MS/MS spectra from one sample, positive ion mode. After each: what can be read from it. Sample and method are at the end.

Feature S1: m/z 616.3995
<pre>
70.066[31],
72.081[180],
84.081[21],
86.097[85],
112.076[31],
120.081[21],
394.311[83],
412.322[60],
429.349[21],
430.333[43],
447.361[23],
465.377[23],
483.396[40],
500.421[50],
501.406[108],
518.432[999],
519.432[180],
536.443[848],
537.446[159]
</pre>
Likely formula C31H57N3O7S ([M+H]+, ion C31H58N3O7S+). Class: Steroids and steroid derivatives. Estimated probability 0.87. Elutes at 223 s.
Structure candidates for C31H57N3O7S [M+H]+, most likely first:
- CC(CCC(=O)NCCCCNCCCN)C1CCC2C3C(O)CC4CC(OS(=O)(=O)O)CCC4(C)C3CC(O)C12C (in silico) 7%
- CC(CCC(=O)NCCCNCCCCN)C1CCC2C3C(O)CC4CC(OS(=O)(=O)O)CCC4(C)C3CC(O)C12C (in silico) 7%
- none of these 86%
Assigned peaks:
- 536.443 C31H58N3O4+ (loss of SO3)
- 518.432 C31H56N3O3+ (loss of H2O4S)
- 501.406 C28H57N2O3S+ (loss of C3HNO4)
- 483.396 C28H55N2O2S+ (loss of C3H3NO5)
- 394.311 C19H44N3O3S+
- 86.097 C5H12N+
- 72.081 C4H10N+

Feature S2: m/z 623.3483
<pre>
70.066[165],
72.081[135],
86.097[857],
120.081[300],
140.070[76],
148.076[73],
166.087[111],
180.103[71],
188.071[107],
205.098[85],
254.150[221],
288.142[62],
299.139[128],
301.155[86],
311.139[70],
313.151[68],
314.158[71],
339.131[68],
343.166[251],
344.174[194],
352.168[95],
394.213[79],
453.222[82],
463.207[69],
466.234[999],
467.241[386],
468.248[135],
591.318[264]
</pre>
Likely formula C34H46N4O7 ([M+H]+, ion C34H47N4O7+). Estimated probability 0.72. Elutes at 224 s.
Assigned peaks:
- 591.318 C33H43N4O6+ (loss of CH4O)
- 468.248 C26H34N3O5+ (loss of C8H13NO2)
- 466.234 C26H32N3O5+ (loss of C8H15NO2)
- 394.213 C23H28N3O3+
- 344.174 C19H24N2O4+•
- 343.166 C19H23N2O4+
- 339.131 C14H19N4O6+
- 313.151 C13H21N4O5+
- 311.139 C18H19N2O3+
- 301.155 C17H21N2O3+
- 299.139 C17H19N2O3+
- 254.150 C12H20N3O3+
- 205.098 C11H13N2O2+
- 188.071 C11H10NO2+
- 180.103 C10H14NO2+
- 166.087 C9H12NO2+
- 148.076 C9H10NO+
- 140.070 C7H10NO2+
- 120.081 C8H10N+
- 86.097 C5H12N+
- 72.081 C4H10N+
- 70.066 C4H8N+

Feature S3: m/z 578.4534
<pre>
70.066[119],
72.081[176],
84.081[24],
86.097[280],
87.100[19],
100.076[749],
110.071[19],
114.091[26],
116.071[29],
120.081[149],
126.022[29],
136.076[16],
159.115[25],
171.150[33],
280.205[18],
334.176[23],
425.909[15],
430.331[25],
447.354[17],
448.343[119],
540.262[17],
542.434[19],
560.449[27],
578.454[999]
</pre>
Best ion formula, uncertain: C33H60N3O5+. This scan alone may not settle the call. Estimated probability 0.72. Elutes at 225 s.
Structure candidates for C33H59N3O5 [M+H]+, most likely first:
- CC(=O)NCCCCNCCCNC(=O)CCC(C)C1CCC2C3C(O)C(O)C4CC(O)CCC4(C)C3CCC12C 26%
- CC(=O)NCCCNCCCCNC(=O)CCC(C)C1CCC2C3C(O)CC4CC(O)CCC4(C)C3CC(O)C12C (in silico) 3%
- N-acetyl-spermidine-CA, CC(=O)NCCCCNCCCNC(=O)CCC(C)C1CCC2C3C(O)CC4CC(O)CCC4(C)C3CC(O)C12C 3%
- none of these 68%
Assigned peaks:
- 578.454 C33H60N3O5+ (precursor)
- 448.343 C27H46NO4+ (loss of C6H14N2O)
- 171.150 C9H19N2O+
- 120.081 C8H10N+
- 100.076 C5H10NO+
- 86.097 C5H12N+
- 72.081 C4H10N+
- 70.066 C4H8N+

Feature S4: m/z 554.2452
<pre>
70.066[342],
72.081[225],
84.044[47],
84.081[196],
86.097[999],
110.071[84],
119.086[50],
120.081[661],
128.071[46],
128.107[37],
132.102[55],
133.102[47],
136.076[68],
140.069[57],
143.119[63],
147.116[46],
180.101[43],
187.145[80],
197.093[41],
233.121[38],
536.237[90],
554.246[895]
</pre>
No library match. Formula: undetermined. Fragments with one fitting formula: 143.119 C7H15N2O+, 120.081 C8H10N+, 119.086 C9H11+, 86.097 C5H12N+, 84.081 C5H10N+, 72.081 C4H10N+, 70.066 C4H8N+. Elutes at 226 s.

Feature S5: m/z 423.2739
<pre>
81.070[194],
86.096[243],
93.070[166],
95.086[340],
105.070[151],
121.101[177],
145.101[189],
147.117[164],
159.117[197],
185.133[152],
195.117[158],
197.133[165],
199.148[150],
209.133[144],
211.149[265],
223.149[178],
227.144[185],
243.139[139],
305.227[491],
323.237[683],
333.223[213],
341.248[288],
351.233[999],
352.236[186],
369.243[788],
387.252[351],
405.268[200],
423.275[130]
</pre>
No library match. Formula: undetermined. Precursor loses 2 H2O to 387.252, 3 H2O to 369.243. Fragments with one fitting formula: 159.117 C12H15+, 147.117 C11H15+, 145.101 C11H13+, 121.101 C9H13+, 105.070 C8H9+, 95.086 C7H11+, 93.070 C7H9+, 86.096 C5H12N+, 81.070 C6H9+. Elutes at 227 s.

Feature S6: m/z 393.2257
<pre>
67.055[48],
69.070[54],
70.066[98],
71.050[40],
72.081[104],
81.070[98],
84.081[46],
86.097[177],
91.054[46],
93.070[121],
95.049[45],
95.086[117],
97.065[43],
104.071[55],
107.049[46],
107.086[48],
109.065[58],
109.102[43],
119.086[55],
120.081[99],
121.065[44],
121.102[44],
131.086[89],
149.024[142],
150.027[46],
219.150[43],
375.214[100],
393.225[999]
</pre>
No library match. Formula: undetermined. Precursor loses H2O to 375.214. Fragments with one fitting formula: 131.086 C10H11+, 121.102 C9H13+, 120.081 C8H10N+, 119.086 C9H11+, 109.102 C8H13+, 107.086 C8H11+, 104.071 C4H10NO2+, 97.065 C6H9O+, 95.086 C7H11+, 93.070 C7H9+, 91.054 C7H7+, 86.097 C5H12N+, 84.081 C5H10N+, 81.070 C6H9+, 72.081 C4H10N+, 71.050 C4H7O+, 70.066 C4H8N+, 69.070 C5H9+, 67.055 C5H7+. Elutes at 227 s.

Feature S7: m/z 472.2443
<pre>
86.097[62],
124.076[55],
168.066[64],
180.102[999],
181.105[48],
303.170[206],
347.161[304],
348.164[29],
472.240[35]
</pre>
Best ion formula, uncertain: C25H34N3O6+. Another ion of the same compound would help confirm this. Estimated probability 0.77. Elutes at 227 s.
Assigned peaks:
- 472.240 C25H34N3O6+ (precursor)
- 347.161 C18H23N2O5+ (loss of C7H11NO)
- 303.170 C17H23N2O3+ (loss of C8H11NO3)
- 180.102 C10H14NO2+
- 168.066 C8H10NO3+
- 124.076 C7H10NO+
- 86.097 C5H12N+

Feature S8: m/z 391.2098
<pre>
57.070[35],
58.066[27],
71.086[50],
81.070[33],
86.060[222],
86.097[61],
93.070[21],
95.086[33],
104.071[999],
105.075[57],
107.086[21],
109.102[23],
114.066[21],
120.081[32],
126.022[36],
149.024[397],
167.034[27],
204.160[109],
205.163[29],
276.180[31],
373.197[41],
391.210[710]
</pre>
Likely formula C20H32O6 ([M+Na]+, ion C20H32NaO6+). Much of the strong signal is not assigned to this ion. Elutes at 228 s.

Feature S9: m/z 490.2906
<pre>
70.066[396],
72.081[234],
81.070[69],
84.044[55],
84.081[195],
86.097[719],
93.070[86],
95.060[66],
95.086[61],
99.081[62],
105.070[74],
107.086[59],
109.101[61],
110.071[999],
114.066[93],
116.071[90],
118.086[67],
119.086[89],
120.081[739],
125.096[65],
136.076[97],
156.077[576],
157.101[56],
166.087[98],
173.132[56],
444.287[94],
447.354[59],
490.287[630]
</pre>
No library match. Tentative formulas, best first: C26H40N3O6+ 0.52. The first would be C26H39N3O6 as [M+H]+. Under C26H40N3O6+: fragment formulas: 444.287 C25H38N3O4+, 173.132 C13H17+, 166.087 C9H12NO2+, 157.101 C12H13+, 156.077 C6H10N3O2+, 136.076 C8H10NO+, 125.096 C8H13O+, 120.081 C8H10N+, 119.086 C9H11+, 118.086 C5H12NO2+, 116.071 C5H10NO2+, 114.066 C4H8N3O+, 110.071 C5H8N3+, 109.101 C8H13+, 107.086 C8H11+, 105.070 C8H9+, 99.081 C6H11O+, 95.086 C7H11+, 95.060 C5H7N2+, 93.070 C7H9+, 86.097 C5H12N+, 84.081 C5H10N+, 84.044 C4H6NO+, 81.070 C6H9+, 72.081 C4H10N+, 70.066 C4H8N+. Elutes at 228 s.

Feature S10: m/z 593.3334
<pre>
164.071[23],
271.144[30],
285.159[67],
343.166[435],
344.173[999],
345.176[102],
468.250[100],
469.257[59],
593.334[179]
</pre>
Likely formula C33H44N4O6 ([M+H]+, ion C33H45N4O6+). Class: Tetrapyrroles and derivatives. Estimated probability 0.74. Elutes at 229 s.
Structure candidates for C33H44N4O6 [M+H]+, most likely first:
- CCC1=C(C)C(Cc2[nH]c(C=C3N=C(CC4NC(=O)C(C)C4CC)C(C)=C3CCC(=O)O)c(CCC(=O)O)c2C)NC1=O (in silico) 16%
- none of these 84%
Assigned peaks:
- 593.334 C33H45N4O6+ (precursor)
- 469.257 C28H37O6+ (loss of C5H8N4)
- 468.250 C26H34N3O5+ (loss of C7H11NO)
- 344.173 C19H24N2O4+•
- 343.166 C19H23N2O4+
- 285.159 C17H21N2O2+

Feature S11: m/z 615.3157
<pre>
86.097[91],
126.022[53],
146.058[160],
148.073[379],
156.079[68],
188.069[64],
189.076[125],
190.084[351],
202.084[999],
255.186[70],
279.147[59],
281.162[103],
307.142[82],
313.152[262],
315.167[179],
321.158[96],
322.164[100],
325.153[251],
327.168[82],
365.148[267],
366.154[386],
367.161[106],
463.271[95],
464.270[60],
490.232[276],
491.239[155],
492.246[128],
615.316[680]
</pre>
Tentatively Urobilinogen, CCC1=C(C)C(Cc2[nH]c(Cc3[nH]c(CC4NC(=O)C(C)=C4CC)c(C)c3CCC(=O)O)c(CCC(=O)O)c2C)NC1=O (C33H44N4O6, [M+Na]+). Class: Tetrapyrroles and derivatives. Estimated probability 0.64. Elutes at 229 s.
Structure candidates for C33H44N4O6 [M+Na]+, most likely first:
- Urobilinogen, CCC1=C(C)C(Cc2[nH]c(Cc3[nH]c(CC4NC(=O)C(C)=C4CC)c(C)c3CCC(=O)O)c(CCC(=O)O)c2C)NC1=O 64%
- CCC1=C(C)C(Cc2[nH]c(Cc3[nH]c(CC4NC(=O)C(CC)=C4C)c(C)c3CCC(=O)O)c(CCC(=O)O)c2C)NC1=O 4%
- none of these 32%
Assigned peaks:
- 615.316 C33H44N4NaO6+ (precursor)
- 492.246 C26H35N3NaO5+ (loss of C7H9NO)
- 491.239 C28H36NaO6+ (loss of C5H8N4)
- 255.186 C17H23N2+
- 202.084 C10H13NNaO2+
- 190.084 C9H13NNaO2+
- 189.076 C8H13O5+
- 188.069 C9H11NNaO2+
- 156.079 C9H11NNa+
- 148.073 C7H11NNaO+
- 146.058 C7H9NNaO+
- 86.097 C5H12N+

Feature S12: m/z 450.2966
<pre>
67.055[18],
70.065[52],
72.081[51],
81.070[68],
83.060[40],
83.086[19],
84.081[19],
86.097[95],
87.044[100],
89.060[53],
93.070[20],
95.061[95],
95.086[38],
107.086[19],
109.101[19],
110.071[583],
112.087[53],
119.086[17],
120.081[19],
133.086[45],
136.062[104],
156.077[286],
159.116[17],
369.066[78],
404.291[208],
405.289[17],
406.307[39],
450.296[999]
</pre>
Likely formula C24H39N3O5 ([M+H]+, ion C24H40N3O5+). Class: Carboxylic acids and derivatives. Estimated probability 0.74. Elutes at 230 s.
Assigned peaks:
- 450.296 C24H40N3O5+ (precursor)
- 406.307 C23H40N3O3+ (loss of CO2)
- 404.291 C23H38N3O3+ (loss of CH2O2)
- 156.077 C6H10N3O2+
- 112.087 C5H10N3+
- 110.071 C5H8N3+
- 95.086 C7H11+
- 95.061 C5H7N2+
- 87.044 C4H7O2+
- 86.097 C5H12N+
- 83.060 C4H7N2+
- 81.070 C6H9+
- 72.081 C4H10N+
- 70.065 C4H8N+

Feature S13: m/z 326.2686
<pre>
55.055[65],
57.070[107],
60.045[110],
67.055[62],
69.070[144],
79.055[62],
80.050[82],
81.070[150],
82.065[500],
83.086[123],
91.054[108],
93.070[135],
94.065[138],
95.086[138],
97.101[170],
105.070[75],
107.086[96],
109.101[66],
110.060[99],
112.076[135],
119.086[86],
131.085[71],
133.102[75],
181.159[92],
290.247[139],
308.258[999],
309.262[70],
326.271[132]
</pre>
A weak lead: SPB 19:3;O3, C19H35NO3, [M+H]+. Estimated probability 0.74. Elutes at 231 s.
Assigned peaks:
- 326.271 C19H36NO3+ (precursor)
- 308.258 C19H34NO2+ (loss of H2O)
- 290.247 C19H32NO+ (loss of 2 H2O)
- 181.159 C12H21O+ (loss of C7H15NO2)
- 133.102 C10H13+ (loss of C9H23NO3)
- 131.085 C10H11+ (loss of C9H25NO3)
- 119.086 C9H11+
- 112.076 C6H10NO+
- 110.060 C6H8NO+
- 109.101 C8H13+
- 107.086 C8H11+
- 105.070 C8H9+
- 97.101 C7H13+
- 95.086 C7H11+
- 94.065 C6H8N+
- 93.070 C7H9+
- 91.054 C7H7+
- 83.086 C6H11+
- 82.065 C5H8N+
- 81.070 C6H9+
- 80.050 C5H6N+
- 79.055 C6H7+
- 69.070 C5H9+
- 67.055 C5H7+
- 60.045 C2H6NO+
- 57.070 C4H9+
- 55.055 C4H7+

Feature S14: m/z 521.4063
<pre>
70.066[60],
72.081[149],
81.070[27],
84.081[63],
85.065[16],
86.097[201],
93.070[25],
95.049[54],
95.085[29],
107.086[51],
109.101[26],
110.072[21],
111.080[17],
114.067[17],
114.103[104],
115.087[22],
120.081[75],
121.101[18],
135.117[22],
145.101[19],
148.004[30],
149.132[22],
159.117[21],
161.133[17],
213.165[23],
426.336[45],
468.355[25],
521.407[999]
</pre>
Likely formula C29H52N4O4 ([M+H]+, ion C29H53N4O4+). Class: Steroids and steroid derivatives. This scan alone may not settle the call. Estimated probability 0.78. Elutes at 232 s.
Structure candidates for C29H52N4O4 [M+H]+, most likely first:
- CC(CCC(=O)NCCCCNC(=N)N)C1CCC2C3C(O)C(O)C4CC(O)CCC4(C)C3CCC12C (in silico) 18%
- none of these 82%
Assigned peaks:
- 521.407 C29H53N4O4+ (precursor)
- 426.336 C28H44NO2+ (loss of CH9N3O2)
- 161.133 C12H17+
- 159.117 C12H15+
- 149.132 C11H17+
- 145.101 C11H13+
- 135.117 C10H15+
- 121.101 C9H13+
- 120.081 C8H10N+
- 115.087 C5H11N2O+
- 114.103 C5H12N3+
- 114.067 C4H8N3O+
- 111.080 C7H11O+
- 110.072 C5H8N3+
- 109.101 C8H13+
- 107.086 C8H11+
- 95.085 C7H11+
- 95.049 C6H7O+
- 93.070 C7H9+
- 86.097 C5H12N+
- 85.065 C5H9O+
- 84.081 C5H10N+
- 81.070 C6H9+
- 72.081 C4H10N+
- 70.066 C4H8N+

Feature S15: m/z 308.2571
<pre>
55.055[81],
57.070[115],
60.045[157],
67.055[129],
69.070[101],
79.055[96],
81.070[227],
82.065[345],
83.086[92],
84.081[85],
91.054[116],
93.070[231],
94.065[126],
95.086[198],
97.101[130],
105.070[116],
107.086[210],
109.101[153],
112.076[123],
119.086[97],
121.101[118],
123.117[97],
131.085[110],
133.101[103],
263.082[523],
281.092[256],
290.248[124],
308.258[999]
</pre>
Best ion formula, uncertain: C19H34NO2+. This scan alone may not settle the call. Estimated probability 0.76. Elutes at 232 s.
Assigned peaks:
- 308.258 C19H34NO2+ (precursor)
- 290.248 C19H32NO+ (loss of H2O)
- 133.101 C10H13+ (loss of C9H21NO2)
- 131.085 C10H11+ (loss of C9H23NO2)
- 123.117 C9H15+ (loss of C10H19NO2)
- 121.101 C9H13+ (loss of C10H21NO2)
- 119.086 C9H11+ (loss of C10H23NO2)
- 109.101 C8H13+ (loss of C11H21NO2)
- 107.086 C8H11+
- 105.070 C8H9+
- 97.101 C7H13+
- 95.086 C7H11+
- 93.070 C7H9+
- 91.054 C7H7+
- 83.086 C6H11+
- 81.070 C6H9+
- 79.055 C6H7+
- 69.070 C5H9+
- 67.055 C5H7+
- 57.070 C4H9+
- 55.055 C4H7+

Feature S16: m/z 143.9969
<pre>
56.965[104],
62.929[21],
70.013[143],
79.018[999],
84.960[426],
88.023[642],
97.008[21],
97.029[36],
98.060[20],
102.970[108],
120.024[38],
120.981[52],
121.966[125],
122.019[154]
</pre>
Likely inorganic or metal-containing ion. This scan alone may not settle the call. Estimated probability 0.78. Elutes at 232 s.

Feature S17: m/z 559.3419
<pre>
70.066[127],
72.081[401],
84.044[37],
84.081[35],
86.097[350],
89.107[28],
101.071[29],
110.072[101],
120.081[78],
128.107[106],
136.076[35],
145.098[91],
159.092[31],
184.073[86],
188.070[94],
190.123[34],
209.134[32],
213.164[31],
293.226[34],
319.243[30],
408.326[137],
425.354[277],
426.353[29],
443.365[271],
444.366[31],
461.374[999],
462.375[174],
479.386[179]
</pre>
Likely formula C28H50N2O7S ([M+H]+, ion C28H51N2O7S+). This scan alone may not settle the call. Estimated probability 0.85. Elutes at 233 s.
Structure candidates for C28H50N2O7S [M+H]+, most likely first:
- CC(CCC(=O)NCCCCN)C1CCC2C3C(O)CC4CC(OS(=O)(=O)O)CCC4(C)C3CC(O)C12C (in silico) 14%
- CC(CCC(=O)NCCCCN)C1CCC2C3C(O)CC4CC(O)CCC4(C)C3CC(OS(=O)(=O)O)C12C (in silico) 3%
- none of these 83%
Assigned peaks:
- 479.386 C28H51N2O4+ (loss of SO3)
- 461.374 C28H49N2O3+ (loss of H2O4S)
- 443.365 C25H51N2O2S+ (loss of C3O5)
- 408.326 C25H44O4+•
- 188.070 C11H10NO2+
- 145.098 C6H13N2O2+
- 128.107 C7H14NO+
- 120.081 C8H10N+
- 86.097 C5H12N+
- 72.081 C4H10N+
- 70.066 C4H8N+

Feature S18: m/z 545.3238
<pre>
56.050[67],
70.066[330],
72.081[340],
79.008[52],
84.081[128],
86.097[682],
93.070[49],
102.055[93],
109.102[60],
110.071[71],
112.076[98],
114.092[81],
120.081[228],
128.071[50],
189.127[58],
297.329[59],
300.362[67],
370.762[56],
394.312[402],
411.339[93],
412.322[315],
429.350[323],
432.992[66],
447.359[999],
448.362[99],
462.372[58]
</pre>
Likely formula C27H48N2O7S ([M+H]+, ion C27H49N2O7S+). Class: Steroids and steroid derivatives. This scan alone may not settle the call. Estimated probability 0.78. Elutes at 233 s.
Structure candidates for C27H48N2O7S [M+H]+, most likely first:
- CC(CCC(=O)NCCCN)C1CCC2C3C(O)CC4CC(OS(=O)(=O)O)CCC4(C)C3CC(O)C12C (in silico) 13%
- CC(CCC(=O)NCCCN)C1CCC2C3C(OS(=O)(=O)O)CC4CC(O)CCC4(C)C3CC(O)C12C (in silico) 3%
- none of these 84%
Assigned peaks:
- 447.359 C27H47N2O3+ (loss of H2O4S)
- 429.350 C24H49N2O2S+ (loss of C3O5)
- 411.339 C24H47N2OS+ (loss of C3H2O6)
- 394.312 C24H44NOS+ (loss of C3H5NO6)
- 189.127 C13H17O+
- 128.071 C6H10NO2+
- 120.081 C8H10N+
- 114.092 C6H12NO+
- 112.076 C6H10NO+
- 109.102 C8H13+
- 102.055 C4H8NO2+
- 93.070 C7H9+
- 86.097 C5H12N+
- 84.081 C5H10N+
- 72.081 C4H10N+
- 70.066 C4H8N+
- 56.050 C3H6N+

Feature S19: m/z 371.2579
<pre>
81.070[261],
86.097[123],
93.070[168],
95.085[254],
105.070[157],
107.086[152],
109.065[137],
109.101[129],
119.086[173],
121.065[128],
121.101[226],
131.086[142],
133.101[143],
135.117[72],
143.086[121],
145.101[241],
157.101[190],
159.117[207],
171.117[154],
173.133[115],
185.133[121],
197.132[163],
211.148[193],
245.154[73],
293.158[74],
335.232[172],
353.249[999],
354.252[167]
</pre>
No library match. Formula: undetermined. Precursor loses H2O to 353.249. Fragments with one fitting formula: 173.133 C13H17+, 171.117 C13H15+, 159.117 C12H15+, 157.101 C12H13+, 145.101 C11H13+, 143.086 C11H11+, 135.117 C10H15+, 133.101 C10H13+, 131.086 C10H11+, 121.101 C9H13+, 119.086 C9H11+, 109.101 C8H13+, 109.065 C7H9O+, 107.086 C8H11+, 105.070 C8H9+, 95.085 C7H11+, 93.070 C7H9+, 86.097 C5H12N+, 81.070 C6H9+. Elutes at 234 s.
